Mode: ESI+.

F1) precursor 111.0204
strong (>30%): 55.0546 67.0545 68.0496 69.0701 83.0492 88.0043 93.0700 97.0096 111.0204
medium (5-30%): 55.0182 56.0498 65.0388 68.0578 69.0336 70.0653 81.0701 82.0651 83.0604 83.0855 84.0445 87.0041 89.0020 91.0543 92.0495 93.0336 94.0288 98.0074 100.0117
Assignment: Low-mass fragments fit 55.0182 C3H3O+. RT 8.6 min.

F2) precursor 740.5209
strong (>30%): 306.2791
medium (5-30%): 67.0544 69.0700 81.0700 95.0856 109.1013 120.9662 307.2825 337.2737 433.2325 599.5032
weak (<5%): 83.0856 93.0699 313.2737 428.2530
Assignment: C41H75NO8P+; most likely C41H74NO8P as [M+H]+. No structure assigned. (p = 0.97). RT 8.5 min.
Structure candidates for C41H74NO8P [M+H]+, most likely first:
- LNAPE 18:2/N-18:2, CCCCCC=CCC=CCCCCCCCC(=O)NCCOP(=O)(O)OCC(O)COC(=O)CCCCCCCC=CCC=CCCCCC (0.30)
- other (0.70)
Assigned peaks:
- m/z 67.0544 C5H7+
- m/z 69.0700 C5H9+
- m/z 81.0700 C6H9+
- m/z 83.0856 C6H11+
- m/z 93.0699 C7H9+
- m/z 95.0856 C7H11+
- m/z 109.1013 C8H13+
- m/z 306.2791 C20H36NO+
- m/z 313.2737 C19H37O3+
- m/z 337.2737 C21H37O3+
- m/z 599.5032 C39H67O4+ (loss of C2H8NO4P)

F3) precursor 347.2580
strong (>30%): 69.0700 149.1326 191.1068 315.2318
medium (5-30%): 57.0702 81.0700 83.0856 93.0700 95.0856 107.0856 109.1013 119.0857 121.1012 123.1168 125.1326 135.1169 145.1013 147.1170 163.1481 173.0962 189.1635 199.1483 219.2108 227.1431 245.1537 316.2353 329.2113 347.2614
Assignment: C22H35O3+; most likely C22H34O3 as [M+H]+. No structure assigned. (p = 0.82). RT 8.5 min.
Structure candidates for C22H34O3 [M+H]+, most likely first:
- Volemolide, COC12CCC3(C)C(CCC3C(C)C=CC(C)C(C)C)C1=CC(=O)O2 (0.43)
- COC(=O)C1=CC(=O)CCC2(C)C1CCC2C(C)C=CC(C)C(C)C (0.06)
- Demethylincisterol A5, CC(=CC(C)C1CCC2C3=CC(=O)OC3(O)CCC21C)C(C)C(C)C (0.04)
- other (0.47)
Assigned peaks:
- m/z 57.0702 C4H9+
- m/z 69.0700 C5H9+
- m/z 81.0700 C6H9+
- m/z 83.0856 C6H11+
- m/z 93.0700 C7H9+
- m/z 95.0856 C7H11+
- m/z 107.0856 C8H11+
- m/z 109.1013 C8H13+
- m/z 119.0857 C9H11+
- m/z 123.1168 C9H15+
- m/z 125.1326 C9H17+
- m/z 135.1169 C10H15+
- m/z 145.1013 C11H13+
- m/z 147.1170 C11H15+
- m/z 149.1326 C11H17+ (loss of C11H18O3)
- m/z 163.1481 C12H19+ (loss of C10H16O3)
- m/z 173.0962 C12H13O+ (loss of C10H22O2)
- m/z 189.1635 C14H21+ (loss of C8H14O3)
- m/z 191.1068 C12H15O2+ (loss of C10H20O)
- m/z 199.1483 C15H19+ (loss of C7H16O3)
- m/z 219.2108 C16H27+ (loss of C6H8O3)
- m/z 245.1537 C16H21O2+ (loss of C6H14O)
- m/z 315.2318 C21H31O2+ (loss of CH4O)
- m/z 347.2614 precursor

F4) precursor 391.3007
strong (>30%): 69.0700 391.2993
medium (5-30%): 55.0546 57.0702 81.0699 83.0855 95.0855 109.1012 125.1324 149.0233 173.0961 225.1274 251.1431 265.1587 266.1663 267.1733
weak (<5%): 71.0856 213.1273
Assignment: Tentative formulas, best first: C28H39O+ (89% of fragment height). If C28H39O+: assigned ions: 265.1587 C19H21O+, 251.1431 C18H19O+, 225.1274 C16H17O+, 213.1273 C15H17O+, 173.0961 C12H13O+, 125.1324 C9H17+, 109.1012 C8H13+, 95.0855 C7H11+, 83.0855 C6H11+, 81.0699 C6H9+, 71.0856 C5H11+, 69.0700 C5H9+, 57.0702 C4H9+, 55.0546 C4H7+. RT 8.5 min.

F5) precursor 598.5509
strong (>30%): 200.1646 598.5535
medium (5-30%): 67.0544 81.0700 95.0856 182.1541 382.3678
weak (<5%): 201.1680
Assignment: Tentative composition C35H72N3O4+. (p = 0.50). RT 8.5 min.
Assigned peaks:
- m/z 67.0544 C5H7+
- m/z 81.0700 C6H9+
- m/z 95.0856 C7H11+
- m/z 182.1541 C11H20NO+
- m/z 200.1646 C11H22NO2+
- m/z 382.3678 C24H48NO2+
- m/z 598.5535 precursor

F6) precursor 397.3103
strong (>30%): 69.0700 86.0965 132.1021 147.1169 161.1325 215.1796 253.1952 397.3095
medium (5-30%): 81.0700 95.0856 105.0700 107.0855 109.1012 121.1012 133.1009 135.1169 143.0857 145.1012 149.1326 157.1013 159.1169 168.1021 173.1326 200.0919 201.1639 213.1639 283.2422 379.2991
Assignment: Precursor loses H2O to 379.2991. Low-mass fragments fit 173.1326 C13H17+, 168.1021 C9H14NO2+, 161.1325 C12H17+, 159.1169 C12H15+, 157.1013 C12H13+, 149.1326 C11H17+, 147.1169 C11H15+, 145.1012 C11H13+, 143.0857 C11H11+, 135.1169 C10H15+, 133.1009 C10H13+, 132.1021 C6H14NO2+, 109.1012 C8H13+, 107.0855 C8H11+, 105.0700 C8H9+, 95.0856 C7H11+, 86.0965 C5H12N+, 81.0700 C6H9+, 69.0700 C5H9+. Commonly read as 86.0965 (leucine or isoleucine immonium), though other structures fit. RT 8.5 min.

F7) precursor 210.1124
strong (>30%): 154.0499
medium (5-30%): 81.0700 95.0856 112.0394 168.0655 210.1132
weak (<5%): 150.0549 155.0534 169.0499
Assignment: C11H16NO3+; most likely C11H15NO3 as [M+H]+. No structure assigned. (p = 0.85). RT 8.5 min.
Assigned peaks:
- m/z 81.0700 C6H9+ (loss of C5H7NO3)
- m/z 95.0856 C7H11+ (loss of C4H5NO3)
- m/z 112.0394 C5H6NO2+ (loss of C6H10O)
- m/z 150.0549 C8H8NO2+ (loss of C3H8O)
- m/z 154.0499 C7H8NO3+ (loss of C4H8)
- m/z 168.0655 C8H10NO3+ (loss of C3H6)
- m/z 210.1132 precursor

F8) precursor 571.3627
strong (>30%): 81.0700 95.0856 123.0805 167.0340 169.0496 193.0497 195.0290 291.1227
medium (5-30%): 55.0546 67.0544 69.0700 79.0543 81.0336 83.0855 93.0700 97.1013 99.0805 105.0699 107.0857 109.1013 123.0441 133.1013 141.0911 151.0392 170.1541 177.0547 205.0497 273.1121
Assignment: C34H51O7+; most likely C34H50O7 as [M+H]+. No structure assigned. (p = 0.74). RT 8.7 min.
Assigned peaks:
- m/z 55.0546 C4H7+
- m/z 67.0544 C5H7+
- m/z 69.0700 C5H9+
- m/z 79.0543 C6H7+
- m/z 81.0336 C5H5O+
- m/z 81.0700 C6H9+
- m/z 83.0855 C6H11+
- m/z 93.0700 C7H9+
- m/z 95.0856 C7H11+
- m/z 97.1013 C7H13+
- m/z 99.0805 C6H11O+
- m/z 105.0699 C8H9+
- m/z 107.0857 C8H11+
- m/z 109.1013 C8H13+
- m/z 123.0441 C7H7O2+
- m/z 123.0805 C8H11O+
- m/z 133.1013 C10H13+
- m/z 141.0911 C8H13O2+
- m/z 151.0392 C8H7O3+
- m/z 167.0340 C8H7O4+
- m/z 169.0496 C8H9O4+
- m/z 177.0547 C10H9O3+
- m/z 193.0497 C10H9O4+
- m/z 195.0290 C9H7O5+
- m/z 205.0497 C11H9O4+
- m/z 273.1121 C16H17O4+
- m/z 291.1227 C16H19O5+

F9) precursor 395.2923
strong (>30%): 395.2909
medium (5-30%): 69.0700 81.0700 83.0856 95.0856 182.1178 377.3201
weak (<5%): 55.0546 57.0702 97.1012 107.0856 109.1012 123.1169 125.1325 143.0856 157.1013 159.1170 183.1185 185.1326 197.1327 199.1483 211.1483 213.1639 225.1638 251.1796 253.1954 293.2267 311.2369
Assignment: C25H40NaO2+; most likely C25H40O2 as [M+Na]+. No structure assigned. Another ion of the same compound would help confirm this. (p = 0.70). RT 8.6 min.
Assigned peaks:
- m/z 55.0546 C4H7+
- m/z 57.0702 C4H9+
- m/z 69.0700 C5H9+
- m/z 81.0700 C6H9+
- m/z 83.0856 C6H11+
- m/z 95.0856 C7H11+
- m/z 97.1012 C7H13+
- m/z 107.0856 C8H11+
- m/z 109.1012 C8H13+
- m/z 123.1169 C9H15+
- m/z 125.1325 C9H17+
- m/z 143.0856 C11H11+
- m/z 157.1013 C12H13+
- m/z 159.1170 C12H15+
- m/z 185.1326 C14H17+
- m/z 197.1327 C15H17+ (loss of C10H23NaO2)
- m/z 199.1483 C15H19+ (loss of C10H21NaO2)
- m/z 211.1483 C16H19+ (loss of C9H21NaO2)
- m/z 213.1639 C16H21+ (loss of C9H19NaO2)
- m/z 225.1638 C17H21+ (loss of C8H19NaO2)
- m/z 253.1954 C19H25+ (loss of C6H15NaO2)
- m/z 293.2267 C22H29+ (loss of C3H11NaO2)
- m/z 311.2369 C22H31O+ (loss of C3H9NaO)
- m/z 395.2909 precursor

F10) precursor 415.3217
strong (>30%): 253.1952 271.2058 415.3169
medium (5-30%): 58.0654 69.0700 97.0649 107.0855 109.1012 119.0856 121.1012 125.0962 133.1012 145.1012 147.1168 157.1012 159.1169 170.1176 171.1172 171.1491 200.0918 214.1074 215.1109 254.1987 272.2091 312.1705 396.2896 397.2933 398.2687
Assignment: Tentatively diosgenin, CC1CCC2(OC1)OC1CC3C4CC=C5CC(O)CCC5(C)C4CCC3(C)C1C2C (C27H42O3, [M+H]+). (p = 0.53). RT 8.5 min.
Structure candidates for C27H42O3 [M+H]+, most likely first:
- diosgenin, CC1CCC2(OC1)OC1CC3C4CC=C5CC(O)CCC5(C)C4CCC3(C)C1C2C (0.53)
- CC1CCC2(OC1)OC1CC3C4CC(O)C5CC=CCC5(C)C4CCC3(C)C1C2C (0.05)
- Pseudodiosgenin, CC1=C(CCC(C)CO)OC2CC3C4CC=C5CC(O)CCC5(C)C4CCC3(C)C12 (0.04)
- other (0.38)
Assigned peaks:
- m/z 69.0700 C5H9+
- m/z 97.0649 C6H9O+
- m/z 107.0855 C8H11+
- m/z 109.1012 C8H13+
- m/z 119.0856 C9H11+
- m/z 125.0962 C8H13O+
- m/z 133.1012 C10H13+
- m/z 145.1012 C11H13+
- m/z 147.1168 C11H15+
- m/z 157.1012 C12H13+
- m/z 159.1169 C12H15+
- m/z 171.1172 C13H15+
- m/z 253.1952 C19H25+ (loss of C8H18O3)
- m/z 271.2058 C19H27O+ (loss of C8H16O2)
- m/z 415.3169 precursor

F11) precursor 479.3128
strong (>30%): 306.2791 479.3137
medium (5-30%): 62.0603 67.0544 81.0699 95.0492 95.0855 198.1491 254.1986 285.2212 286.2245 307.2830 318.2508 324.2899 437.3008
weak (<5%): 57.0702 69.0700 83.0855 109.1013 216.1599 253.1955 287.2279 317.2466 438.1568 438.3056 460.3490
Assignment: Ion formula C29H44NaO4+; adduct and structure open. Another ion of the same compound would help confirm this. RT 8.5 min.

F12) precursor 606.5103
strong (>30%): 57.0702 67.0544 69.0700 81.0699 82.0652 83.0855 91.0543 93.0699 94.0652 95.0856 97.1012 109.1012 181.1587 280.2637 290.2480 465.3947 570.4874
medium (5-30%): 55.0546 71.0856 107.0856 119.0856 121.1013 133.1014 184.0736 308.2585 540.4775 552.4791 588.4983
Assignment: Tentative composition C37H68NO5+. (p = 0.77). RT 8.5 min.
Assigned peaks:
- m/z 55.0546 C4H7+
- m/z 57.0702 C4H9+
- m/z 67.0544 C5H7+
- m/z 69.0700 C5H9+
- m/z 71.0856 C5H11+
- m/z 81.0699 C6H9+
- m/z 82.0652 C5H8N+
- m/z 83.0855 C6H11+
- m/z 91.0543 C7H7+
- m/z 93.0699 C7H9+
- m/z 94.0652 C6H8N+
- m/z 95.0856 C7H11+
- m/z 97.1012 C7H13+
- m/z 107.0856 C8H11+
- m/z 109.1012 C8H13+
- m/z 119.0856 C9H11+
- m/z 133.1014 C10H13+
- m/z 181.1587 C12H21O+
- m/z 184.0736 C9H12O4+•
- m/z 280.2637 C18H34NO+
- m/z 290.2480 C19H32NO+
- m/z 308.2585 C19H34NO2+
- m/z 465.3947 C29H53O4+ (loss of C8H15NO)
- m/z 540.4775 C36H62NO2+ (loss of CH6O3)
- m/z 552.4791 C37H62NO2+ (loss of 3 H2O)
- m/z 570.4874 C37H64NO3+ (loss of 2 H2O)
- m/z 588.4983 C37H66NO4+ (loss of H2O)

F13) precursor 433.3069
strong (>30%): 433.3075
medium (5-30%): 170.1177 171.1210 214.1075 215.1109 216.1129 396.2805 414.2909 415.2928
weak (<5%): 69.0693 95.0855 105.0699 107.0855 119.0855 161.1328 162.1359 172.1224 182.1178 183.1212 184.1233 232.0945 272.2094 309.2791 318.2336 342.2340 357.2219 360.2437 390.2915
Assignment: Tentative composition C25H41N2O4+. Another ion of the same compound would help confirm this. RT 8.6 min.

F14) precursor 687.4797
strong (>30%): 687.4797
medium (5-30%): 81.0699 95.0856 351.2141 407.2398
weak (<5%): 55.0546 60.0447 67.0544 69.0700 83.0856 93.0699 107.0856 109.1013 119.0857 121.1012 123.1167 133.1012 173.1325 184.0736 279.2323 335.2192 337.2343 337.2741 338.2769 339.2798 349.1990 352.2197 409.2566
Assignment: Low-mass fragments fit 173.1325 C13H17+, 133.1012 C10H13+, 123.1167 C9H15+, 119.0857 C9H11+, 109.1013 C8H13+, 107.0856 C8H11+, 95.0856 C7H11+, 93.0699 C7H9+, 83.0856 C6H11+, 81.0699 C6H9+, 69.0700 C5H9+, 67.0544 C5H7+, 60.0447 C2H6NO+, 55.0546 C4H7+. RT 8.5 min.

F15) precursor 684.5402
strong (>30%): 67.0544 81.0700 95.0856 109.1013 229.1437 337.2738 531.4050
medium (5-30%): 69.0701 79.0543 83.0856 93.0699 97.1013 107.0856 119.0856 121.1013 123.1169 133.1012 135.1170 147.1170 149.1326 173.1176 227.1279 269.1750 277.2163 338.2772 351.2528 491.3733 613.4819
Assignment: Tentative composition C39H74NO8+. This scan alone may not settle the call. (p = 0.75). RT 8.6 min.
Assigned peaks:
- m/z 67.0544 C5H7+
- m/z 69.0701 C5H9+
- m/z 79.0543 C6H7+
- m/z 81.0700 C6H9+
- m/z 83.0856 C6H11+
- m/z 93.0699 C7H9+
- m/z 95.0856 C7H11+
- m/z 97.1013 C7H13+
- m/z 107.0856 C8H11+
- m/z 109.1013 C8H13+
- m/z 119.0856 C9H11+
- m/z 123.1169 C9H15+
- m/z 133.1012 C10H13+
- m/z 135.1170 C10H15+
- m/z 147.1170 C11H15+
- m/z 149.1326 C11H17+
- m/z 173.1176 C9H17O3+
- m/z 227.1279 C12H19O4+
- m/z 229.1437 C12H21O4+
- m/z 269.1750 C15H25O4+
- m/z 277.2163 C18H29O2+
- m/z 337.2738 C21H37O3+
- m/z 351.2528 C21H35O4+
- m/z 613.4819 C39H65O5+ (loss of H9NO3)

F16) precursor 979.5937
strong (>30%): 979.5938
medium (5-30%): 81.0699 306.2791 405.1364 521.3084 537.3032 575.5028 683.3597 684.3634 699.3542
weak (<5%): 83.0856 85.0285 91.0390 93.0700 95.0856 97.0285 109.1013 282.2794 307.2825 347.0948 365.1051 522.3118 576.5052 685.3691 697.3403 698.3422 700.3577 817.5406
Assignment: Precursor loses C6H10O5 to 817.5406. Low-mass fragments fit 109.1013 C8H13+, 97.0285 C5H5O2+, 95.0856 C7H11+, 93.0700 C7H9+, 91.0390 C3H7O3+, 85.0285 C4H5O2+, 83.0856 C6H11+, 81.0699 C6H9+. RT 8.6 min.

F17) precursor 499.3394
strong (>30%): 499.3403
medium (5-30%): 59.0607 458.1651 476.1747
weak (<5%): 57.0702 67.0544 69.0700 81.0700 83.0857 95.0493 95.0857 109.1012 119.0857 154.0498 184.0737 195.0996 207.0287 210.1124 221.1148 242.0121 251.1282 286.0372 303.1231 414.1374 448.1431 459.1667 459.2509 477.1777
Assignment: Tentative composition C29H48NaO5+. This scan alone may not settle the call. RT 8.5 min.

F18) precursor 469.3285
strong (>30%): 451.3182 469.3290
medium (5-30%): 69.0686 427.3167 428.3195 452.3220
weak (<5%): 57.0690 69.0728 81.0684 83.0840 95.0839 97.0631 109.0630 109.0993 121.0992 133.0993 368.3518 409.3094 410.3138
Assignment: Tentative composition C28H46NaO4+. (p = 0.83). RT 8.5 min.
Assigned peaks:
- m/z 57.0690 C4H9+
- m/z 97.0631 C4H10NaO+
- m/z 109.0630 C5H10NaO+
- m/z 409.3094 C28H41O2+ (loss of H5NaO2)
- m/z 451.3182 C28H44NaO3+ (loss of H2O)
- m/z 469.3290 precursor

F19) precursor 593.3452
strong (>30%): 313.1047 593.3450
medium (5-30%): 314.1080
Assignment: C34H50NaO7+; most likely C34H50O7 as [M+Na]+. No structure assigned. (p = 0.82). RT 8.7 min.
Assigned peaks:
- m/z 313.1047 C16H18NaO5+
- m/z 593.3450 precursor

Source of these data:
Organism or sample type: Alternaria
MS platform: Q Exactive
Study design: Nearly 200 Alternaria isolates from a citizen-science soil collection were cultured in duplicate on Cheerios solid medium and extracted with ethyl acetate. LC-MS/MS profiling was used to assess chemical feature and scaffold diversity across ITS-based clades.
Extract: ethyl acetate
Material: fungal culture extract
Method: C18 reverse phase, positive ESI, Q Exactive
Time: 3 weeks
Dataset: Chemical and Genetic Fungal Diversity
MassIVE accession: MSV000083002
